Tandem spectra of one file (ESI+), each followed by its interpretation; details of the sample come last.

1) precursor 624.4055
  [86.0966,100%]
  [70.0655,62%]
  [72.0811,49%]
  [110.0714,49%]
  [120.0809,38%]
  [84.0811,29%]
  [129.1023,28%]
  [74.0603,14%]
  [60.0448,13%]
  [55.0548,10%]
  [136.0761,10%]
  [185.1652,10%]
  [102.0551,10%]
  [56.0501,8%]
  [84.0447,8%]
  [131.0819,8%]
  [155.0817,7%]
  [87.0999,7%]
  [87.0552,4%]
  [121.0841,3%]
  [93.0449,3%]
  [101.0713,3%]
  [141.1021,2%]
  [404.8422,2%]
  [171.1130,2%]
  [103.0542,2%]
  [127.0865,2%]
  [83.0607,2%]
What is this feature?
Small ions: 155.0817 C7H11N2O2+, 136.0761 C8H10NO+, 131.0819 C5H11N2O2+, 129.1023 C6H13N2O+, 120.0809 C8H10N+, 110.0714 C5H8N3+, 102.0551 C4H8NO2+, 86.0966 C5H12N+, 84.0811 C5H10N+, 84.0447 C4H6NO+, 74.0603 C3H8NO+, 72.0811 C4H10N+, 70.0655 C4H8N+, 60.0448 C2H6NO+, 56.0501 C3H6N+, 55.0548 C4H7+. Often a marker: 120.0809 (phenylalanine immonium), 110.0714 (histidine immonium), 86.0966 (leucine or isoleucine immonium); isomers are possible. No confident formula. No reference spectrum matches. Eluted at 262 s.

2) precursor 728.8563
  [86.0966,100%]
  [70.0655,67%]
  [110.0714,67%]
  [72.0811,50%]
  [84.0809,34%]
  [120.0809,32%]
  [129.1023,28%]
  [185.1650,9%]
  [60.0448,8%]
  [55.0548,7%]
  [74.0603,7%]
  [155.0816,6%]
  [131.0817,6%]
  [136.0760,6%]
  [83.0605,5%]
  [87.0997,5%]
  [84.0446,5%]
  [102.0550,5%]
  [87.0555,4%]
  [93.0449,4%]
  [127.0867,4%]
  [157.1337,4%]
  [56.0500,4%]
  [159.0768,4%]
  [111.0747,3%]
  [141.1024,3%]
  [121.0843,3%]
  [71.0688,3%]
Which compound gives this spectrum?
Small ions: 155.0816 C7H11N2O2+, 136.0760 C8H10NO+, 131.0817 C5H11N2O2+, 129.1023 C6H13N2O+, 120.0809 C8H10N+, 110.0714 C5H8N3+, 86.0966 C5H12N+, 84.0809 C5H10N+, 83.0605 C4H7N2+, 74.0603 C3H8NO+, 72.0811 C4H10N+, 70.0655 C4H8N+, 60.0448 C2H6NO+, 55.0548 C4H7+. Often a marker: 120.0809 (phenylalanine immonium), 110.0714 (histidine immonium), 86.0966 (leucine or isoleucine immonium); isomers are possible. No confident formula. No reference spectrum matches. Eluted at 263 s.

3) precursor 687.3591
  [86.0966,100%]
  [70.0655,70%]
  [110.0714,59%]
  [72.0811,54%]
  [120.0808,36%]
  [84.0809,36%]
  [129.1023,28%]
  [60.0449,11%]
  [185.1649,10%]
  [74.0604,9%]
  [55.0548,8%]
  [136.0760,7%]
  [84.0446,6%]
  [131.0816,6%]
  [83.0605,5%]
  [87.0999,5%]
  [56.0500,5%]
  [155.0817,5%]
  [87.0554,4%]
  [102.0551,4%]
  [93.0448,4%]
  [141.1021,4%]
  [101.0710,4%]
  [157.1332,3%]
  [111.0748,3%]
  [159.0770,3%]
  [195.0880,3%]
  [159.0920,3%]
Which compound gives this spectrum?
Small ions: 136.0760 C8H10NO+, 131.0816 C5H11N2O2+, 129.1023 C6H13N2O+, 120.0808 C8H10N+, 110.0714 C5H8N3+, 86.0966 C5H12N+, 84.0809 C5H10N+, 84.0446 C4H6NO+, 83.0605 C4H7N2+, 74.0604 C3H8NO+, 72.0811 C4H10N+, 70.0655 C4H8N+, 60.0449 C2H6NO+, 55.0548 C4H7+. Often a marker: 120.0808 (phenylalanine immonium), 110.0714 (histidine immonium), 86.0966 (leucine or isoleucine immonium); isomers are possible. No confident formula. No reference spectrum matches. Eluted at 263 s.

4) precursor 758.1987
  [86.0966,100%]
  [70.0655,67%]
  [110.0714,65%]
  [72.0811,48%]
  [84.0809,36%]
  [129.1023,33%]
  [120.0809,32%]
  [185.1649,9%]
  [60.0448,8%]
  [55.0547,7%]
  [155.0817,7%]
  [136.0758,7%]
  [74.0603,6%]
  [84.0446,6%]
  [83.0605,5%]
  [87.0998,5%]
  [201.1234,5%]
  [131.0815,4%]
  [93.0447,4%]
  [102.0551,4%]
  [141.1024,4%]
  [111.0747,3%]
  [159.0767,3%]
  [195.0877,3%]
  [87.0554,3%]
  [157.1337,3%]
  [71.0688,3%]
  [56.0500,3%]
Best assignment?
Ranked ion formulas (unconfirmed): C20H44N3O25S+ 0.80. If C20H44N3O25S+: assigned ions: 201.1234 C9H17N2O3+, 185.1649 C10H21N2O+, 155.0817 C7H11N2O2+, 136.0758 C8H10NO+, 131.0815 C5H11N2O2+, 129.1023 C6H13N2O+, 120.0809 C8H10N+, 110.0714 C5H8N3+, 102.0551 C4H8NO2+, 93.0447 C5H5N2+, 86.0966 C5H12N+, 84.0809 C5H10N+, 84.0446 C4H6NO+, 83.0605 C4H7N2+, 74.0603 C3H8NO+, 72.0811 C4H10N+, 70.0655 C4H8N+, 60.0448 C2H6NO+, 55.0547 C4H7+. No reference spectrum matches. Eluted at 265 s.

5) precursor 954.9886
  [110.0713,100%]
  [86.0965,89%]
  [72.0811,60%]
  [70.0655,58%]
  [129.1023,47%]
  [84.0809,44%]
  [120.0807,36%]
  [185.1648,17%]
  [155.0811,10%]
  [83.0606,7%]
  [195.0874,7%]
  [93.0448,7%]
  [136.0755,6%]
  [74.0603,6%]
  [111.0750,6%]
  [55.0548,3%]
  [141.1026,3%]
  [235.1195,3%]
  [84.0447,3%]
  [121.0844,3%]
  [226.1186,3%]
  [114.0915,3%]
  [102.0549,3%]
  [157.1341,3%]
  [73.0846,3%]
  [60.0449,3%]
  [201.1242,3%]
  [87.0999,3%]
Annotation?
Small ions: 136.0755 C8H10NO+, 129.1023 C6H13N2O+, 120.0807 C8H10N+, 110.0713 C5H8N3+, 93.0448 C5H5N2+, 86.0965 C5H12N+, 84.0809 C5H10N+, 83.0606 C4H7N2+, 74.0603 C3H8NO+, 72.0811 C4H10N+, 70.0655 C4H8N+. Often a marker: 120.0807 (phenylalanine immonium), 110.0713 (histidine immonium), 86.0965 (leucine or isoleucine immonium); isomers are possible. No confident formula. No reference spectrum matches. Eluted at 265 s.

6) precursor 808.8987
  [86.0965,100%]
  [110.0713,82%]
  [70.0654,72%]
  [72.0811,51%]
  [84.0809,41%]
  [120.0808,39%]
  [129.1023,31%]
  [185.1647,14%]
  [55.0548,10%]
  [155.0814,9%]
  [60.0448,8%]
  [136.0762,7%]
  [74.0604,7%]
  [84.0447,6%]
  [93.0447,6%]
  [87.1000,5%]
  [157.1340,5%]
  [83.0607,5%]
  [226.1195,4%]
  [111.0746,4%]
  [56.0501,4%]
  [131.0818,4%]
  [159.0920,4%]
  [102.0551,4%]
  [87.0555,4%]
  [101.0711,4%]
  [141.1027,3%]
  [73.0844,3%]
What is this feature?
Small ions: 155.0814 C7H11N2O2+, 136.0762 C8H10NO+, 129.1023 C6H13N2O+, 120.0808 C8H10N+, 110.0713 C5H8N3+, 93.0447 C5H5N2+, 86.0965 C5H12N+, 84.0809 C5H10N+, 84.0447 C4H6NO+, 74.0604 C3H8NO+, 72.0811 C4H10N+, 70.0654 C4H8N+, 60.0448 C2H6NO+, 55.0548 C4H7+. Often a marker: 120.0808 (phenylalanine immonium), 110.0713 (histidine immonium), 86.0965 (leucine or isoleucine immonium); isomers are possible. No confident formula. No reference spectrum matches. Eluted at 267 s.

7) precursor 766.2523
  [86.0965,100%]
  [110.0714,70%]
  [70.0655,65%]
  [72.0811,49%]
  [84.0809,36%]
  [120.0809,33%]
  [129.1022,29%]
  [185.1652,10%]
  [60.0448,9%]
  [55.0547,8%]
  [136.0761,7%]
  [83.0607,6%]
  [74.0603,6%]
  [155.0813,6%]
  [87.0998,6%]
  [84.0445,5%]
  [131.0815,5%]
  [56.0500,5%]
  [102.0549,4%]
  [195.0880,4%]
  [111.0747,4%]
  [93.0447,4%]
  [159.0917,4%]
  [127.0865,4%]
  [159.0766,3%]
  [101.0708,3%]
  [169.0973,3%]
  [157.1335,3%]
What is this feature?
Small ions: 155.0813 C7H11N2O2+, 136.0761 C8H10NO+, 129.1022 C6H13N2O+, 120.0809 C8H10N+, 110.0714 C5H8N3+, 86.0965 C5H12N+, 84.0809 C5H10N+, 84.0445 C4H6NO+, 83.0607 C4H7N2+, 74.0603 C3H8NO+, 72.0811 C4H10N+, 70.0655 C4H8N+, 60.0448 C2H6NO+, 55.0547 C4H7+. Often a marker: 120.0809 (phenylalanine immonium), 110.0714 (histidine immonium), 86.0965 (leucine or isoleucine immonium); isomers are possible. No confident formula. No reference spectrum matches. Eluted at 268 s.

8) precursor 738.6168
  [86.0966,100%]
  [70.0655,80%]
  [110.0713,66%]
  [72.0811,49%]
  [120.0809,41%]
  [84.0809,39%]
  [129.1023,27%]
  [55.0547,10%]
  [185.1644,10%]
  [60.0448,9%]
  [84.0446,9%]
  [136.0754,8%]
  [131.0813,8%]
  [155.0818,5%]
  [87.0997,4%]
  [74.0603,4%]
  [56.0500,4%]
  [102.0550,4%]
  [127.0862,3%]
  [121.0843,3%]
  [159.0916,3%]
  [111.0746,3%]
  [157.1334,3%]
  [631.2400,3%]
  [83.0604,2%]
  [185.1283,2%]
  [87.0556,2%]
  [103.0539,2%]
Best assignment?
Small ions: 131.0813 C5H11N2O2+, 129.1023 C6H13N2O+, 120.0809 C8H10N+, 110.0713 C5H8N3+, 86.0966 C5H12N+, 84.0809 C5H10N+, 84.0446 C4H6NO+, 72.0811 C4H10N+, 70.0655 C4H8N+, 60.0448 C2H6NO+, 55.0547 C4H7+. Often a marker: 120.0809 (phenylalanine immonium), 110.0713 (histidine immonium), 86.0966 (leucine or isoleucine immonium); isomers are possible. No confident formula. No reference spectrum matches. Eluted at 273 s.

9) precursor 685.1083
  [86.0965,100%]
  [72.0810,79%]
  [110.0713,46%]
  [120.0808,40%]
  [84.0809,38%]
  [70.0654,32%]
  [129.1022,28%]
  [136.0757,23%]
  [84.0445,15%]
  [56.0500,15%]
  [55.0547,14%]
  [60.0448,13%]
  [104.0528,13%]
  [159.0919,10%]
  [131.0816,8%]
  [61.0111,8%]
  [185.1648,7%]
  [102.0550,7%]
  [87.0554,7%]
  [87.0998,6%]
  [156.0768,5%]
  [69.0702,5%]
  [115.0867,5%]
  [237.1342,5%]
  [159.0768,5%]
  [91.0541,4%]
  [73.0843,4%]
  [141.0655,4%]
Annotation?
Small ions: 159.0919 C10H11N2+, 156.0768 C6H10N3O2+, 136.0757 C8H10NO+, 131.0816 C5H11N2O2+, 129.1022 C6H13N2O+, 120.0808 C8H10N+, 115.0867 C5H11N2O+, 110.0713 C5H8N3+, 102.0550 C4H8NO2+, 87.0554 C3H7N2O+, 86.0965 C5H12N+, 84.0809 C5H10N+, 84.0445 C4H6NO+, 72.0810 C4H10N+, 70.0654 C4H8N+, 69.0702 C5H9+, 60.0448 C2H6NO+, 56.0500 C3H6N+, 55.0547 C4H7+. Often a marker: 136.0757 (tyrosine immonium), 120.0808 (phenylalanine immonium), 110.0713 (histidine immonium); isomers are possible. No confident formula. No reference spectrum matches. Eluted at 276 s.

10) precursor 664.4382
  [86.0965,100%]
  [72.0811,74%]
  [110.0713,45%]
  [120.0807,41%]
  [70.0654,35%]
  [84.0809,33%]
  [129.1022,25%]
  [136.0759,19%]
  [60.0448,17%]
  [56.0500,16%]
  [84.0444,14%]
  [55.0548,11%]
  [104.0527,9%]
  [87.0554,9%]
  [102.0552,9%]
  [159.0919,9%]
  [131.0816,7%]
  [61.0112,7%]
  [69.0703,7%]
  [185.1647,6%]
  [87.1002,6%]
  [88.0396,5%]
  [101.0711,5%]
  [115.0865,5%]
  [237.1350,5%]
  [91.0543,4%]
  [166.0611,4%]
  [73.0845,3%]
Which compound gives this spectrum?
Small ions: 159.0919 C10H11N2+, 136.0759 C8H10NO+, 131.0816 C5H11N2O2+, 129.1022 C6H13N2O+, 120.0807 C8H10N+, 110.0713 C5H8N3+, 102.0552 C4H8NO2+, 87.0554 C3H7N2O+, 86.0965 C5H12N+, 84.0809 C5H10N+, 84.0444 C4H6NO+, 72.0811 C4H10N+, 70.0654 C4H8N+, 69.0703 C5H9+, 60.0448 C2H6NO+, 56.0500 C3H6N+, 55.0548 C4H7+. Often a marker: 136.0759 (tyrosine immonium), 120.0807 (phenylalanine immonium), 110.0713 (histidine immonium); isomers are possible. No confident formula. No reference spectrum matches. Eluted at 277 s.

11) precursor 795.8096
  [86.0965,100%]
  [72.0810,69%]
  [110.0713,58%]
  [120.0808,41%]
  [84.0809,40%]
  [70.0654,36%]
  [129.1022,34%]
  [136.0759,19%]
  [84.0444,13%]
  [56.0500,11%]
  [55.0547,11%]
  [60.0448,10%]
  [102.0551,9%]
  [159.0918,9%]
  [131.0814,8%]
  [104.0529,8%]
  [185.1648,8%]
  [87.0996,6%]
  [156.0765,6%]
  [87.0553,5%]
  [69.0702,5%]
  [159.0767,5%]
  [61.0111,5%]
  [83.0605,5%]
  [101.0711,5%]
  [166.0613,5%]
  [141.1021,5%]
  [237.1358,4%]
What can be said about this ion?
Small ions: 159.0918 C10H11N2+, 156.0765 C6H10N3O2+, 136.0759 C8H10NO+, 131.0814 C5H11N2O2+, 129.1022 C6H13N2O+, 120.0808 C8H10N+, 110.0713 C5H8N3+, 102.0551 C4H8NO2+, 87.0553 C3H7N2O+, 86.0965 C5H12N+, 84.0809 C5H10N+, 84.0444 C4H6NO+, 72.0810 C4H10N+, 70.0654 C4H8N+, 60.0448 C2H6NO+, 56.0500 C3H6N+, 55.0547 C4H7+. Often a marker: 136.0759 (tyrosine immonium), 120.0808 (phenylalanine immonium), 110.0713 (histidine immonium); isomers are possible. No confident formula. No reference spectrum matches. Eluted at 277 s.

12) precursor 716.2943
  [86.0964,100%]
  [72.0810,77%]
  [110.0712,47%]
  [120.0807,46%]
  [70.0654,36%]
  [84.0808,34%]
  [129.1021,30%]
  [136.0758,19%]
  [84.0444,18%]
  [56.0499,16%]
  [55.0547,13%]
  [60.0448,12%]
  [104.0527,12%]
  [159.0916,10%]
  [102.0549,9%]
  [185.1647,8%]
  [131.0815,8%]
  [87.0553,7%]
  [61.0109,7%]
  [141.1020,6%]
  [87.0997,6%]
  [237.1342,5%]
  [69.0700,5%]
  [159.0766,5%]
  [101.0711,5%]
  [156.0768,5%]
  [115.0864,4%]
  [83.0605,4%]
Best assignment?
Small ions: 159.0916 C10H11N2+, 136.0758 C8H10NO+, 131.0815 C5H11N2O2+, 129.1021 C6H13N2O+, 120.0807 C8H10N+, 110.0712 C5H8N3+, 102.0549 C4H8NO2+, 87.0553 C3H7N2O+, 86.0964 C5H12N+, 84.0808 C5H10N+, 84.0444 C4H6NO+, 72.0810 C4H10N+, 70.0654 C4H8N+, 69.0700 C5H9+, 60.0448 C2H6NO+, 56.0499 C3H6N+, 55.0547 C4H7+. Often a marker: 136.0758 (tyrosine immonium), 120.0807 (phenylalanine immonium), 110.0712 (histidine immonium); isomers are possible. No confident formula. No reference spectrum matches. Eluted at 279 s.

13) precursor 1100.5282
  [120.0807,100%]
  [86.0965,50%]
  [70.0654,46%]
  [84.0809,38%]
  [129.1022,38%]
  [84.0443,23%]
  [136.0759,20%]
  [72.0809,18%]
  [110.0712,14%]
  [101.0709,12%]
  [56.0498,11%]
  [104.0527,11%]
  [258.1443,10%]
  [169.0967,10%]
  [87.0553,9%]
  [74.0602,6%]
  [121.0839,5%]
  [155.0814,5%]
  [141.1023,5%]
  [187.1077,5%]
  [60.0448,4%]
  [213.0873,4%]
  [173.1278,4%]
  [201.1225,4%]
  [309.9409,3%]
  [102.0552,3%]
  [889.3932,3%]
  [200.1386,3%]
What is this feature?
Small ions: 136.0759 C8H10NO+, 129.1022 C6H13N2O+, 120.0807 C8H10N+, 110.0712 C5H8N3+, 101.0709 C4H9N2O+, 87.0553 C3H7N2O+, 86.0965 C5H12N+, 84.0809 C5H10N+, 84.0443 C4H6NO+, 74.0602 C3H8NO+, 72.0809 C4H10N+, 70.0654 C4H8N+, 56.0498 C3H6N+. Often a marker: 136.0759 (tyrosine immonium), 120.0807 (phenylalanine immonium), 86.0965 (leucine or isoleucine immonium); isomers are possible. No confident formula. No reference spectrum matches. Eluted at 289 s.

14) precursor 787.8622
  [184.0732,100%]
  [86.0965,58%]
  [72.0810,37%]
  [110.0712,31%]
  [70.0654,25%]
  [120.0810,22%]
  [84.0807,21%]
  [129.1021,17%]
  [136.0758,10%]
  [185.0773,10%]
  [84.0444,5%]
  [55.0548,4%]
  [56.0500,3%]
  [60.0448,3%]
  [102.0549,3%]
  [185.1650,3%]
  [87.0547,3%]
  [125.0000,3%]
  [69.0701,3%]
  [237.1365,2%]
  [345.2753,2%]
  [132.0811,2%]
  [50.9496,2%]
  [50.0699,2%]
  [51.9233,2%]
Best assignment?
Small ions: 136.0758 C8H10NO+, 129.1021 C6H13N2O+, 120.0810 C8H10N+, 110.0712 C5H8N3+, 86.0965 C5H12N+, 84.0807 C5H10N+, 72.0810 C4H10N+, 70.0654 C4H8N+. Often a marker: 120.0810 (phenylalanine immonium), 110.0712 (histidine immonium), 84.0807 (lysine or pipecolate immonium); isomers are possible. No confident formula. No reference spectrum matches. Eluted at 289 s.

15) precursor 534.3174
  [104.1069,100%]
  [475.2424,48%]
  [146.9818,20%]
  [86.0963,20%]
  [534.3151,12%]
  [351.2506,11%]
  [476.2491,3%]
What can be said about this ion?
Tentatively the lipid LPC 16:0;O (C24H50NO8P, [M+Na]+). Estimated probability 0.97. Eluted at 291 s.
Peaks: 86.0963 = C5H12N+ | 104.1069 = C5H14NO+ | 146.9818 = C2H5NaO4P+ | 351.2506 = C19H36NaO4+ | 475.2424 = C21H41NaO8P+ | 534.3151 = C24H50NNaO8P+ (precursor)

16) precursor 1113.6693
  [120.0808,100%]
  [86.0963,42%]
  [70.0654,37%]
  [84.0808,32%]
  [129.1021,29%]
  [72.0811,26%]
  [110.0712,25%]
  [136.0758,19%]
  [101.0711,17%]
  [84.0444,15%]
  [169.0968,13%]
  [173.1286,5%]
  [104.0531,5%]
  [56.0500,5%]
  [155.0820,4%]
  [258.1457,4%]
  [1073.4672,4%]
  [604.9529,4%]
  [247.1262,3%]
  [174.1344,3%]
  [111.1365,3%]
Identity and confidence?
Small ions: 173.1286 C8H17N2O2+, 136.0758 C8H10NO+, 129.1021 C6H13N2O+, 120.0808 C8H10N+, 110.0712 C5H8N3+, 101.0711 C4H9N2O+, 86.0963 C5H12N+, 84.0808 C5H10N+, 84.0444 C4H6NO+, 72.0811 C4H10N+, 70.0654 C4H8N+. Often a marker: 136.0758 (tyrosine immonium), 120.0808 (phenylalanine immonium), 110.0712 (histidine immonium); isomers are possible. No confident formula. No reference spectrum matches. Eluted at 291 s.

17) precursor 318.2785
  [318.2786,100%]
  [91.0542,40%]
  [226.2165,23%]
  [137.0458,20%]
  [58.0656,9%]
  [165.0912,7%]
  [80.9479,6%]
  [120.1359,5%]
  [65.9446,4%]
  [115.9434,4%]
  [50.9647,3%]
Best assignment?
Small ions: 91.0542 C7H7+, 58.0656 C3H8N+. Often a marker: 91.0542 (benzyl or tropylium); isomers are possible. No confident formula. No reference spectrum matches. Eluted at 298 s.

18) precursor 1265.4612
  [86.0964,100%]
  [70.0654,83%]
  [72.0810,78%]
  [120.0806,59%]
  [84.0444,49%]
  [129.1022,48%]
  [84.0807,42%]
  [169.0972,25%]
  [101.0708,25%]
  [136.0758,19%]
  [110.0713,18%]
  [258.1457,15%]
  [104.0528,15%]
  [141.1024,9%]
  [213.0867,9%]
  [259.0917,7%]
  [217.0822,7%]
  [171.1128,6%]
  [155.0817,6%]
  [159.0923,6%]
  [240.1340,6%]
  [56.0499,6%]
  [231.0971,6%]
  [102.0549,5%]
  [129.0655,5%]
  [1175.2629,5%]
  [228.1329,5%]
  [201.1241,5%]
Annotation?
Small ions: 171.1128 C8H15N2O2+, 169.0972 C8H13N2O2+, 159.0923 C10H11N2+, 155.0817 C7H11N2O2+, 141.1024 C7H13N2O+, 136.0758 C8H10NO+, 129.1022 C6H13N2O+, 120.0806 C8H10N+, 110.0713 C5H8N3+, 102.0549 C4H8NO2+, 101.0708 C4H9N2O+, 86.0964 C5H12N+, 84.0807 C5H10N+, 84.0444 C4H6NO+, 72.0810 C4H10N+, 70.0654 C4H8N+, 56.0499 C3H6N+. Often a marker: 136.0758 (tyrosine immonium), 120.0806 (phenylalanine immonium), 110.0713 (histidine immonium); isomers are possible. No confident formula. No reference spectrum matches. Eluted at 302 s.

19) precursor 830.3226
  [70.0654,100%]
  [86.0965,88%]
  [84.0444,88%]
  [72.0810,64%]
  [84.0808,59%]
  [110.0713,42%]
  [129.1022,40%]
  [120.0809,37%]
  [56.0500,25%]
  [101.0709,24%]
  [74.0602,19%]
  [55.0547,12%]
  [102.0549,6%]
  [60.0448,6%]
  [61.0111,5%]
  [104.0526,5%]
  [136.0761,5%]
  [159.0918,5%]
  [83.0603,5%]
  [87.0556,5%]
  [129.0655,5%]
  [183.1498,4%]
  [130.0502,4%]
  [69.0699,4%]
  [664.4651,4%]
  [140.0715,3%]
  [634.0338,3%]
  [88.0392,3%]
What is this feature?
Small ions: 159.0918 C10H11N2+, 136.0761 C8H10NO+, 129.1022 C6H13N2O+, 120.0809 C8H10N+, 110.0713 C5H8N3+, 102.0549 C4H8NO2+, 101.0709 C4H9N2O+, 86.0965 C5H12N+, 84.0808 C5H10N+, 84.0444 C4H6NO+, 83.0603 C4H7N2+, 74.0602 C3H8NO+, 72.0810 C4H10N+, 70.0654 C4H8N+, 60.0448 C2H6NO+, 56.0500 C3H6N+, 55.0547 C4H7+. Often a marker: 120.0809 (phenylalanine immonium), 110.0713 (histidine immonium), 86.0965 (leucine or isoleucine immonium); isomers are possible. No confident formula. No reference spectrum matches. Eluted at 317 s.
